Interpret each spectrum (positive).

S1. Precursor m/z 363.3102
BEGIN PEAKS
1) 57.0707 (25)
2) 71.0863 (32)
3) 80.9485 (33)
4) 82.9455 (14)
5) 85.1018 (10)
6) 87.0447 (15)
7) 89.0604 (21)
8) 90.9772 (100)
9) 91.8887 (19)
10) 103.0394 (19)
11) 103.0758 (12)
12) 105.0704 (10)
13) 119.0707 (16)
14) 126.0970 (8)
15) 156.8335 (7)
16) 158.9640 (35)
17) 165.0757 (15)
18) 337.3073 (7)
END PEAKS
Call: Best ion formula, uncertain: C20H43O5+. Some main peaks are unassigned, so the spectrum may be mixed. Observed at 366 s.

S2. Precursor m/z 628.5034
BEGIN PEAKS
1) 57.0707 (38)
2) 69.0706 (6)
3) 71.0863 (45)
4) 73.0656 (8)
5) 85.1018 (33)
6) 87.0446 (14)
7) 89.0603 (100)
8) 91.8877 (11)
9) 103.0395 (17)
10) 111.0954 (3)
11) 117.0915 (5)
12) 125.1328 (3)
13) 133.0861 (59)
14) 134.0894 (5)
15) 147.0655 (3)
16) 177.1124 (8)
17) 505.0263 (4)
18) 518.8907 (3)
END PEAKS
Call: Low-mass fragments fit 133.0861 C6H13O3+, 103.0395 C4H7O3+, 89.0603 C4H9O2+, 87.0446 C4H7O2+, 85.1018 C6H13+. Observed at 368 s.

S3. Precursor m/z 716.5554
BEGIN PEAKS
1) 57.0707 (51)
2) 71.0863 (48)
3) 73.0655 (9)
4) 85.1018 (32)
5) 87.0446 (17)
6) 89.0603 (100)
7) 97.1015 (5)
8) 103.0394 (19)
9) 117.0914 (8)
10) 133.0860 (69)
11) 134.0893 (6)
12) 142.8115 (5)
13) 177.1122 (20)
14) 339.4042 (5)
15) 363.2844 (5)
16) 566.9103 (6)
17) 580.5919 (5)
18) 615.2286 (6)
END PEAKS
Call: [M+NH4]+ of C36H74O12; a weak lead is CCCCCCCCCCCCCCOCCOCCOCCOCCOCCOCCOCCOCCOCCOCCOCCO or something close to it. Class: Organooxygen compounds. Observed at 368 s.
Possible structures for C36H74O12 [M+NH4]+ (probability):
  CCCCCCCCCCCCCCOCCOCCOCCOCCOCCOCCOCCOCCOCCOCCOCCO: 55%
  not listed: 45%
Annotated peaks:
  m/z 57.0707 C4H9+
  m/z 71.0863 C5H11+
  m/z 73.0655 C4H9O+
  m/z 85.1018 C6H13+
  m/z 87.0446 C4H7O2+
  m/z 89.0603 C4H9O2+
  m/z 97.1015 C7H13+
  m/z 103.0394 C4H7O3+
  m/z 117.0914 C6H13O2+
  m/z 133.0860 C6H13O3+
  m/z 177.1122 C8H17O4+

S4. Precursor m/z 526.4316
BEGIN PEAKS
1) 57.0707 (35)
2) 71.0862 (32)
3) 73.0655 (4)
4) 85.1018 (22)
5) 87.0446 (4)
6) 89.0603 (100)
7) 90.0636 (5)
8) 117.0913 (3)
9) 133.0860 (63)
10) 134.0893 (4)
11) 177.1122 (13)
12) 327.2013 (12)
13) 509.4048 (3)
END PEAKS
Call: [M+NH4]+ of C27H56O8; a weak lead is CCCCCCCCCCCCCOCCOCCOCCOCCOCCOCCOCCO or something close to it. Observed at 368 s.
Possible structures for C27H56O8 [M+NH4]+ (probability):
  CCCCCCCCCCCCCOCCOCCOCCOCCOCCOCCOCCO: 69%
  CC(C)CCCCCCCCCCOCCOCCOCCOCCOCCOCCOCCO: 4%
  not listed: 27%
Annotated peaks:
  m/z 57.0707 C4H9+
  m/z 71.0862 C5H11+
  m/z 73.0655 C4H9O+
  m/z 85.1018 C6H13+
  m/z 87.0446 C4H7O2+

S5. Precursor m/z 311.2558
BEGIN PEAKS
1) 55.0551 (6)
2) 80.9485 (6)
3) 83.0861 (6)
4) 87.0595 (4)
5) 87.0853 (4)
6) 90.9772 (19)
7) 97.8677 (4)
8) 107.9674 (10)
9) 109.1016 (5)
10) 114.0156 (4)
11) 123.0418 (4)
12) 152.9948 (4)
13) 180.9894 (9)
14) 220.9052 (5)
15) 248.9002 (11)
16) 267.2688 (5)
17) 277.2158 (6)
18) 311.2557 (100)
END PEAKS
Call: Composition C17H36NaO3+; not identified further. Another ion of the same compound would help confirm this. Observed at 368 s.

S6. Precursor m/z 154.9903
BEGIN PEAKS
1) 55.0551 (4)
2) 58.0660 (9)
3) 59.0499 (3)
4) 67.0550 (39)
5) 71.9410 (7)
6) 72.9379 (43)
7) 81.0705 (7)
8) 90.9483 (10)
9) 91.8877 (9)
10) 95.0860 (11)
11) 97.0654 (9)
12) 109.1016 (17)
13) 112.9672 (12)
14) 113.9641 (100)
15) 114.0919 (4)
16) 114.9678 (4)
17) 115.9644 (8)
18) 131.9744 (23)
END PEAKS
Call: Reads as iron adduct ion (FeC4H7N2O+). Observed at 369 s.

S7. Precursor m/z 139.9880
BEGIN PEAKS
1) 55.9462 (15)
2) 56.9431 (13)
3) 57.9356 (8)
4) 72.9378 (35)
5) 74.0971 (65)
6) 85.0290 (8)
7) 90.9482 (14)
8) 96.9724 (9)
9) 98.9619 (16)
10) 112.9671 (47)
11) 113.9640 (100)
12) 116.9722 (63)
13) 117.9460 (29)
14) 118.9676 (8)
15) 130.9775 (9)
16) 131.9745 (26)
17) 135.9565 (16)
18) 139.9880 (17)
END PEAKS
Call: Likely inorganic or metal-containing ion. Observed at 369 s.

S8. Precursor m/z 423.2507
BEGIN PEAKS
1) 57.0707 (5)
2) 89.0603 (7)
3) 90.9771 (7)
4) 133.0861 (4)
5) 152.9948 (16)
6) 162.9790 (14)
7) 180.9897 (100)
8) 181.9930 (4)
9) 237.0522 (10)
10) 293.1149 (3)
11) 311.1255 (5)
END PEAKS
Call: [M+H]+ of C20H39O7P, probably dibutyl 2-dibutoxyphosphorylbutanedioate, CCCCOC(=O)CC(C(=O)OCCCC)P(=O)(OCCCC)OCCCC. Observed at 370 s.
Possible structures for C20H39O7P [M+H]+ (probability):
  dibutyl 2-dibutoxyphosphorylbutanedioate, CCCCOC(=O)CC(C(=O)OCCCC)P(=O)(OCCCC)OCCCC: 74%
  not listed: 26%
Annotated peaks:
  m/z 57.0707 C4H9+ from *CCCC
  m/z 89.0603 C4H9O2+
  m/z 152.9948 C3H6O5P+
  m/z 162.9790 C4H4O5P+
  m/z 180.9897 C4H6O6P+
  m/z 237.0522 C8H14O6P+ loss of C12H26O
  m/z 311.1255 C12H24O7P+ loss of C8H16

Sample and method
Species: Homo sapiens
Mass spectrometer: Q Exactive
Study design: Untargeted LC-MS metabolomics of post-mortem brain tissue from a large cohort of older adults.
Sample metadata: material: brain tissue
Study: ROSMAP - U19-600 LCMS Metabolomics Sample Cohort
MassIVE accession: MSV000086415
